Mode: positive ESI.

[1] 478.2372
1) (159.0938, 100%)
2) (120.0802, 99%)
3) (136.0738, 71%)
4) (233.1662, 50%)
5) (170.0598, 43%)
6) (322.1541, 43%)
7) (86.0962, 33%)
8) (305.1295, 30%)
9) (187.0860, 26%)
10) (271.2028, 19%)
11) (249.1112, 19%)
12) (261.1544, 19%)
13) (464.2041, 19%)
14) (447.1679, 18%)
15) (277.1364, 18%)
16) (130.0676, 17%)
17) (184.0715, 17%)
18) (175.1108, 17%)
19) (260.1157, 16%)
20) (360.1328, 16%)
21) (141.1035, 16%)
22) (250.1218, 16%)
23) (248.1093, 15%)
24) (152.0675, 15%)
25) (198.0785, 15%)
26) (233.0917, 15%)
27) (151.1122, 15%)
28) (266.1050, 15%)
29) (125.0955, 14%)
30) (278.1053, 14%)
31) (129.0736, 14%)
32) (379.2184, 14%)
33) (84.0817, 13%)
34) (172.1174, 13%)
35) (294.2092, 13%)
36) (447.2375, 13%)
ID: Fragments with one fitting formula: 125.0955 C8H13O+, 120.0802 C8H10N+, 86.0962 C5H12N+. RT = 3.9 min

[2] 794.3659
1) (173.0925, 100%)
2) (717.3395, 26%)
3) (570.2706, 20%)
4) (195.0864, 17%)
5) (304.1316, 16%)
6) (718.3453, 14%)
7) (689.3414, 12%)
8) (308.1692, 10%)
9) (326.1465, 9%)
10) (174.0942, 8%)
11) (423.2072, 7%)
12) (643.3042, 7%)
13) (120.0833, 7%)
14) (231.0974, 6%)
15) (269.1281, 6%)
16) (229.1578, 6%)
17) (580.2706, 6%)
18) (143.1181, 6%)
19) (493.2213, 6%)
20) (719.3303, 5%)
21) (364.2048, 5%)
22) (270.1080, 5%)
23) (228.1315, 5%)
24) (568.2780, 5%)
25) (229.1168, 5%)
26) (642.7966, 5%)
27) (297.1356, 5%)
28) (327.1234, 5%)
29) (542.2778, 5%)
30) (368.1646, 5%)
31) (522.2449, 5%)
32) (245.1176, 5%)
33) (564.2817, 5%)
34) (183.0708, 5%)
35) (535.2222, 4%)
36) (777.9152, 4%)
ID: Fragments with one fitting formula: 173.0925 C7H13N2O3+, 143.1181 C7H15N2O+. RT = 4.0 min

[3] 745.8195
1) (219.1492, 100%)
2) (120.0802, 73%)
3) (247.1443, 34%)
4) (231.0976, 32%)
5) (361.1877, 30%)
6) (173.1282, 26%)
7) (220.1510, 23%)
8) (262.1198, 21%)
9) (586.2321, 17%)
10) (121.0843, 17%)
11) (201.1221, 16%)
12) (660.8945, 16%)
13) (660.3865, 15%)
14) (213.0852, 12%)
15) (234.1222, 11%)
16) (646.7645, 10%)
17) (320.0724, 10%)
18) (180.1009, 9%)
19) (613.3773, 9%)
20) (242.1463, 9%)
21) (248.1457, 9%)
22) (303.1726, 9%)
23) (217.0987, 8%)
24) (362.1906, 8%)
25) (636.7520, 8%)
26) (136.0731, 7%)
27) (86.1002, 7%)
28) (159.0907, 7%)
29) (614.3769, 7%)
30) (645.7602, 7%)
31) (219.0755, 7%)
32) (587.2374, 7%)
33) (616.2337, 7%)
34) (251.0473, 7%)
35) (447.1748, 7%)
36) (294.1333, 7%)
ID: Fragments with one fitting formula: 173.1282 C8H17N2O2+, 120.0802 C8H10N+. RT = 3.5 min

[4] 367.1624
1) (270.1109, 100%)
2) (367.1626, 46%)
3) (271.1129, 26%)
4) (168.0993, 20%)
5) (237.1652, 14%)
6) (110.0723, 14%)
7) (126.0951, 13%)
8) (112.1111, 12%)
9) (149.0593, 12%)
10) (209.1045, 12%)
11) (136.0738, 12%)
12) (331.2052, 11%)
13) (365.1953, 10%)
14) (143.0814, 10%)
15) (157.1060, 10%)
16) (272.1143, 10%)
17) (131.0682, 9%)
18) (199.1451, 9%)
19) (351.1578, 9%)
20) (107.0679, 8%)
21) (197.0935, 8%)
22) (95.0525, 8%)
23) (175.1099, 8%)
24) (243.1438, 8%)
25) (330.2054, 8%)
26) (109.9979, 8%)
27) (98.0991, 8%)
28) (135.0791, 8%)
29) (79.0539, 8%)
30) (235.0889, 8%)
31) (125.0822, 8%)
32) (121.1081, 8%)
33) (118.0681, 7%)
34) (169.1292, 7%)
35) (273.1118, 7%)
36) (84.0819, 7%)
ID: Best ion formula, uncertain: C19H24N2NaO4+. RT = 4.0 min

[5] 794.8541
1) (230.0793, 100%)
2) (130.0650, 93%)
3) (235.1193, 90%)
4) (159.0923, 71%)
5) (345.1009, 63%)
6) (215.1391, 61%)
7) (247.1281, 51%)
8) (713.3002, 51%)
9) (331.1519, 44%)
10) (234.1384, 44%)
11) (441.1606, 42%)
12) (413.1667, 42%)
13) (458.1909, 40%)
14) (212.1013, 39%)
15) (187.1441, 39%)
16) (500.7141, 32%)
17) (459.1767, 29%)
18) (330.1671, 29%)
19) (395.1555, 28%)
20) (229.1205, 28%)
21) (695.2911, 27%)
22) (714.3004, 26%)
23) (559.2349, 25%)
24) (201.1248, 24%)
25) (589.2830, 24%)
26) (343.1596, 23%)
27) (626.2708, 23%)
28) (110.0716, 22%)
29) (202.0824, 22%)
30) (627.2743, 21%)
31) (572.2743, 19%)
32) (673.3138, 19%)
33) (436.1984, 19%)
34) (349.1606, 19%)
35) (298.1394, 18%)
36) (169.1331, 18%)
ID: Fragments with one fitting formula: 169.1331 C9H17N2O+, 130.0650 C9H8N+, 110.0716 C5H8N3+. RT = 3.6 min

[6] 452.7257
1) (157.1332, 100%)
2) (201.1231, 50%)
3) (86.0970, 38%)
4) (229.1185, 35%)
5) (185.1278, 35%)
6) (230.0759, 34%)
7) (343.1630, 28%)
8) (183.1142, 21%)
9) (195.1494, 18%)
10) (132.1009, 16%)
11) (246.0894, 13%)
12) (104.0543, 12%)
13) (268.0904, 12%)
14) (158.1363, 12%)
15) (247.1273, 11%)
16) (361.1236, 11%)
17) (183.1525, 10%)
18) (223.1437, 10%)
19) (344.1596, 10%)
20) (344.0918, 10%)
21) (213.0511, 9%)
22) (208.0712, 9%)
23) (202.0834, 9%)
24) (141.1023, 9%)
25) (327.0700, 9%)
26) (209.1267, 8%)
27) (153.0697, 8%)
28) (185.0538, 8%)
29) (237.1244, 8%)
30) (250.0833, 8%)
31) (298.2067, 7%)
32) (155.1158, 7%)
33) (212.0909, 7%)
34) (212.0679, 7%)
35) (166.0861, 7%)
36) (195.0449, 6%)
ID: Fragments with one fitting formula: 166.0861 C9H12NO2+, 157.1332 C8H17N2O+, 141.1023 C7H13N2O+. RT = 3.7 min

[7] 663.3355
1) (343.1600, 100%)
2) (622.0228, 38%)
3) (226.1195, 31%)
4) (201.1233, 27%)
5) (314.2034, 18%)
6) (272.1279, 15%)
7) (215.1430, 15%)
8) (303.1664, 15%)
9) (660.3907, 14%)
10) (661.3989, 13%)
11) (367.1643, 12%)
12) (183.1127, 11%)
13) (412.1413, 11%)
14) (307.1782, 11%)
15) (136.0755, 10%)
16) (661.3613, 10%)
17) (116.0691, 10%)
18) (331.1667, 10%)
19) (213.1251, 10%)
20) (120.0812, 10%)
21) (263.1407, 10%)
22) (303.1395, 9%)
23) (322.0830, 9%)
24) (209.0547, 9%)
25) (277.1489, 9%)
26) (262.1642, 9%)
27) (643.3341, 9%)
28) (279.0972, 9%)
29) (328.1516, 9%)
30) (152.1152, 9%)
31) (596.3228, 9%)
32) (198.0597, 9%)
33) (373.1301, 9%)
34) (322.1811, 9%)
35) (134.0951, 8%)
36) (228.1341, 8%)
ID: Ion C34H48N4NaO8+, likely [2M+Na]+ of C17H24N2O4; structure open. Another ion of the same compound would help confirm this. RT = 4.0 min.
Assigned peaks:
- 120.0812 = C8H10N+
- 136.0755 = C8H10NO+
- 152.1152 = C6H15N3Na+
- 183.1127 = C9H15N2O2+
- 201.1233 = C9H17N2O3+
- 209.0547 = C9H9N2O4+
- 213.1251 = C13H18NaO+
- 215.1430 = C15H19O+
- 226.1195 = C13H17NNaO+
- 228.1341 = C10H18N3O3+
- 262.1642 = C12H24NO5+
- 263.1407 = C17H20NaO+
- 272.1279 = C16H18NO3+
- 277.1489 = C8H22N4NaO5+
- 279.0972 = C13H15N2O5+
- 303.1664 = C12H23N4O5+
- 307.1782 = C18H24N2NaO+
- 314.2034 = C24H26+•
- 328.1516 = C17H23NNaO4+
- 331.1667 = C21H24NaO2+
- 367.1643 = C21H23N2O4+

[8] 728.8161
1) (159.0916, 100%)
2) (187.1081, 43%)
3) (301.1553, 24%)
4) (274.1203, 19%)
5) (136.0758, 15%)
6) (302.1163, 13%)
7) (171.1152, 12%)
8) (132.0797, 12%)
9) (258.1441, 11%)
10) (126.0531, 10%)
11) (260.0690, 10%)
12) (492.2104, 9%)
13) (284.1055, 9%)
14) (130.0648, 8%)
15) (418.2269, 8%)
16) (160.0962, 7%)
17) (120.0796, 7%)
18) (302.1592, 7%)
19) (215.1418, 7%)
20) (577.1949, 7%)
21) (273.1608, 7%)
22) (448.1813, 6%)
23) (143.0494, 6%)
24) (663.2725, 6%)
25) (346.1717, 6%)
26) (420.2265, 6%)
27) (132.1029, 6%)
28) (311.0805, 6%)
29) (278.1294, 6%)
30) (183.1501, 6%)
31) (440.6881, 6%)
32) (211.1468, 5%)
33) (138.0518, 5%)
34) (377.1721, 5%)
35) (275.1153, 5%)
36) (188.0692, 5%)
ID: Fragments with one fitting formula: 159.0916 C10H11N2+, 136.0758 C8H10NO+, 130.0648 C9H8N+. RT = 3.8 min

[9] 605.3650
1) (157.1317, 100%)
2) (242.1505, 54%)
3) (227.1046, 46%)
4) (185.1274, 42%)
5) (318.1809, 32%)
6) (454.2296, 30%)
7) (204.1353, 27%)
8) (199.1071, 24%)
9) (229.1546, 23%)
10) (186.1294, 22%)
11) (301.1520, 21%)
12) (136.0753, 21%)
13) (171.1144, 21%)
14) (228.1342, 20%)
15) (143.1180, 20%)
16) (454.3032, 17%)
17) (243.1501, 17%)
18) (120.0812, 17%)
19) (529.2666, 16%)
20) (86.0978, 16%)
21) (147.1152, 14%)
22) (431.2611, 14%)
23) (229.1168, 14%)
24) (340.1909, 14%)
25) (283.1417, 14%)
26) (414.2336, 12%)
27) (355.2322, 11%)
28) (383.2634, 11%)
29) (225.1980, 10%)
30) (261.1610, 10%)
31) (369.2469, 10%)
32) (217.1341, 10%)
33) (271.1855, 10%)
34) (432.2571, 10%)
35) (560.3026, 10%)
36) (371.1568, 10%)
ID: Ranked ion formulas (unconfirmed): C30H49N6O7+ 0.11. Fragments with one fitting formula: 143.1180 C7H15N2O+, 136.0753 C8H10NO+, 120.0812 C8H10N+. RT = 3.7 min

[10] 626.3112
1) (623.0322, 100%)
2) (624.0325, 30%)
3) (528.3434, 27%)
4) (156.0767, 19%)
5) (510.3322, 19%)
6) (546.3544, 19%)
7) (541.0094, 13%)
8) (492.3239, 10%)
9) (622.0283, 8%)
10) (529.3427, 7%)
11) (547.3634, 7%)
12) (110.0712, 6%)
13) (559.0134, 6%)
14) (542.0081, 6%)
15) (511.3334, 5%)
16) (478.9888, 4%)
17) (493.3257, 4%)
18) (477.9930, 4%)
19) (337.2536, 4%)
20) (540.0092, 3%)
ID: Mass differences fit SO3 to 546.3544. Fragments with one fitting formula: 156.0767 C6H10N3O2+, 110.0712 C5H8N3+. RT = 4.1 min

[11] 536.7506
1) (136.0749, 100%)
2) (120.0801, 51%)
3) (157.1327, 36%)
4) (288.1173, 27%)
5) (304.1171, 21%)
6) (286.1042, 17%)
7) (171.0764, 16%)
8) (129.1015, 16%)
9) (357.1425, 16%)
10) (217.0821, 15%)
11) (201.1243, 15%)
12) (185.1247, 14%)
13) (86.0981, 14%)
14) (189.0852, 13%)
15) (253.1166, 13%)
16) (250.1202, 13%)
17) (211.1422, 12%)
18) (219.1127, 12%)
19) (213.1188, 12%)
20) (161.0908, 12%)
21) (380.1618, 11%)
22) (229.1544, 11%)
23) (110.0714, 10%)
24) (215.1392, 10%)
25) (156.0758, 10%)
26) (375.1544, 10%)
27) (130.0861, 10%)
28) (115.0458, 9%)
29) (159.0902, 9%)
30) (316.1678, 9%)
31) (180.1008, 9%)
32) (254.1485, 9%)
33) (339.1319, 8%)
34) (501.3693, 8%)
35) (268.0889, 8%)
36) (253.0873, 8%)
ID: Fragments with one fitting formula: 171.0764 C7H11N2O3+, 130.0861 C6H12NO2+, 110.0714 C5H8N3+. RT = 3.5 min

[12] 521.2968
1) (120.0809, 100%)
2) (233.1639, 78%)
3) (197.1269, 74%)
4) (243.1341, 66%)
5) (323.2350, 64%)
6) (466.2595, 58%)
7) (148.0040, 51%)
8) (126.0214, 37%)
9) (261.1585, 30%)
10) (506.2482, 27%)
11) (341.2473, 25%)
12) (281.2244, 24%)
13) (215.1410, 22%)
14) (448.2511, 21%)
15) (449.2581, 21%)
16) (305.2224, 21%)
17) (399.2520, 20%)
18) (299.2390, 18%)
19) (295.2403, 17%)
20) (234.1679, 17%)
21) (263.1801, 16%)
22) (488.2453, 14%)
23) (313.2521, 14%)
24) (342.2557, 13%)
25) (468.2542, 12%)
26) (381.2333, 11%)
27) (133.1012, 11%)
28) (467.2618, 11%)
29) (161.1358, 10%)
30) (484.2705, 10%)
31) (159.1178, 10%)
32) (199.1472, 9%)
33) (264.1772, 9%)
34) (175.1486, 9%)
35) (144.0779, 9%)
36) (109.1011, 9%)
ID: Best ion formula, uncertain: C26H41N4O7+. RT = 3.7 min.
Assigned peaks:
- 109.1011 = C8H13+
- 120.0809 = C8H10N+
- 133.1012 = C10H13+
- 175.1486 = C13H19+
- 199.1472 = C15H19+
- 215.1410 = C13H17N3+•
- 233.1639 = C14H21N2O+
- 243.1341 = C11H19N2O4+
- 263.1801 = C20H23+
- 305.2224 = C18H29N2O2+
- 313.2521 = C22H33O+
- 323.2350 = C21H29N3+•
- 341.2473 = C23H33O2+
- 342.2557 = C23H34O2+•
- 381.2333 = C15H33N4O7+

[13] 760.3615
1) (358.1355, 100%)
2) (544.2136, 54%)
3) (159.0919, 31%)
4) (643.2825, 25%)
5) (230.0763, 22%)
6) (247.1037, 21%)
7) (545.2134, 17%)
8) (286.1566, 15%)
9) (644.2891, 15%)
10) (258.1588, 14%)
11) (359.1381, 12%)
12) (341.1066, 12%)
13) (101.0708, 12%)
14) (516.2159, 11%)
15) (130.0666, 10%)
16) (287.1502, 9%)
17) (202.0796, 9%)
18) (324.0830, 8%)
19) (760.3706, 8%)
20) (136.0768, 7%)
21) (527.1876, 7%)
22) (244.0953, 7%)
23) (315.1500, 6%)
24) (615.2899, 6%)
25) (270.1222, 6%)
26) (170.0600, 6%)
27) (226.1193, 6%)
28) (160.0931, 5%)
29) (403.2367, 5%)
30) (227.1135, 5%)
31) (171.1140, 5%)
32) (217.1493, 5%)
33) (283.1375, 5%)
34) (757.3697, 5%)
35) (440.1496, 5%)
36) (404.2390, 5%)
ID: Ion C34H50N9O11+, likely [M+H]+ of C34H49N9O11; structure open. RT = 3.4 min.
Possible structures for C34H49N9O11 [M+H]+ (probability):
- CC(C)C(NC(=O)C(NC(=O)C(Cc1c[nH]c2ccccc12)NC(=O)C(CCC(N)=O)NC(=O)C(CC(=O)O)NC(=O)C(N)CC(N)=O)C(C)C)C(=O)O (in silico) 0.20
- something else 0.80
Assigned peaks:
- 101.0708 = C4H9N2O+
- 159.0919 = C10H11N2+
- 170.0600 = C11H8NO+
- 226.1193 = C10H16N3O3+
- 227.1135 = C9H15N4O3+
- 230.0763 = C8H12N3O5+
- 247.1037 = C8H15N4O5+
- 258.1588 = C13H18N6+•
- 286.1566 = C18H22O3+•
- 287.1502 = C15H19N4O2+
- 358.1355 = C13H20N5O7+
- 516.2159 = C18H30N9O9+
- 527.1876 = C24H27N6O8+
- 544.2136 = C24H30N7O8+
- 545.2134 = C27H33N2O10+
- 643.2825 = C29H39N8O9+
- 644.2891 = C29H40N8O9+•
- 760.3706 = precursor

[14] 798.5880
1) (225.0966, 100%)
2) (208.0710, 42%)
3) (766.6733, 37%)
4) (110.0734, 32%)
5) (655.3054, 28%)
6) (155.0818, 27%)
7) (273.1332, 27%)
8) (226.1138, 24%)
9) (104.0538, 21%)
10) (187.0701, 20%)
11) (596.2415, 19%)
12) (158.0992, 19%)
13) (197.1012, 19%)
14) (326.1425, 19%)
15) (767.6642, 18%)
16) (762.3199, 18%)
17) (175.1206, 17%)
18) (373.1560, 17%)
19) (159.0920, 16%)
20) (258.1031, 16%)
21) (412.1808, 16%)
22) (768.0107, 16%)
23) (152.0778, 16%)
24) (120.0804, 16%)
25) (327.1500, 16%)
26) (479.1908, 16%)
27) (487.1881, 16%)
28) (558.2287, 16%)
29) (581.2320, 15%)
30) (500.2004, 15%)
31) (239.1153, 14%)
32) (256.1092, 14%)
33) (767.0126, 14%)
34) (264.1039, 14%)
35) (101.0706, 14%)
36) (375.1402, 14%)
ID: Fragments with one fitting formula: 159.0920 C10H11N2+, 155.0818 C7H11N2O2+, 120.0804 C8H10N+, 101.0706 C4H9N2O+. RT = 3.7 min

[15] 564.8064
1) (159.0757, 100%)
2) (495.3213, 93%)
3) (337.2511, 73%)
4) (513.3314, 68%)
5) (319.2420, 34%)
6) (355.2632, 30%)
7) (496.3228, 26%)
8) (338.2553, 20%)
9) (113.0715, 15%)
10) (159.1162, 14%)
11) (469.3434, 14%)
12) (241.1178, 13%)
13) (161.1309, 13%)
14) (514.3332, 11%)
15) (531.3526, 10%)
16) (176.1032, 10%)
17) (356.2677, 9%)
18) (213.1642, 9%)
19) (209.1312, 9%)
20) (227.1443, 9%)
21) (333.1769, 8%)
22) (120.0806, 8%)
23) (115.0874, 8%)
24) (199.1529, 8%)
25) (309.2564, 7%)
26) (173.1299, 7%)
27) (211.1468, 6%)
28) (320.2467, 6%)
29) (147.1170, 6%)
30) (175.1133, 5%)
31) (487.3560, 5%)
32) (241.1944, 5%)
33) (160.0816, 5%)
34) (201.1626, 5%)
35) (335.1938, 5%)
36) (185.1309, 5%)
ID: Fragments with one fitting formula: 147.1170 C11H15+, 120.0806 C8H10N+. RT = 4.2 min

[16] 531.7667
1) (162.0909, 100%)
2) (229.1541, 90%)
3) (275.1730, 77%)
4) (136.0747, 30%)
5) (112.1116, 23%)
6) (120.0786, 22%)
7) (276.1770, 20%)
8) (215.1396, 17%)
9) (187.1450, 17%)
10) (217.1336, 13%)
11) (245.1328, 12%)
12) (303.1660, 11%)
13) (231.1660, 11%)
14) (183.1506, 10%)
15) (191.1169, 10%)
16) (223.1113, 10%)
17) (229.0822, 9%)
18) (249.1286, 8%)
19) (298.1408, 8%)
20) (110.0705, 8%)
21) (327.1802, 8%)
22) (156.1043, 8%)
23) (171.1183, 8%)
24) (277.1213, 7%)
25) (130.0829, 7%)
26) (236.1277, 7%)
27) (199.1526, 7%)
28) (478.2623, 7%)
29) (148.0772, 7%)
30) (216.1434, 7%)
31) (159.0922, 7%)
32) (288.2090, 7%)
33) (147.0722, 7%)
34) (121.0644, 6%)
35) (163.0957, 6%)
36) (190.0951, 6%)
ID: Fragments with one fitting formula: 121.0644 C8H9O+, 112.1116 C7H14N+. RT = 3.8 min

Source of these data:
Source: Mus musculus
Acquired on: impact
Material: caecum tissue
Method: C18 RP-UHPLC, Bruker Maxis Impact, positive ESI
Extract: methanol-water (1:1)
Health: healthy
Study: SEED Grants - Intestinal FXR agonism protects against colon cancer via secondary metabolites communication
Tags: SEED Grants, Mouse, GNPS, Metabolomics
MassIVE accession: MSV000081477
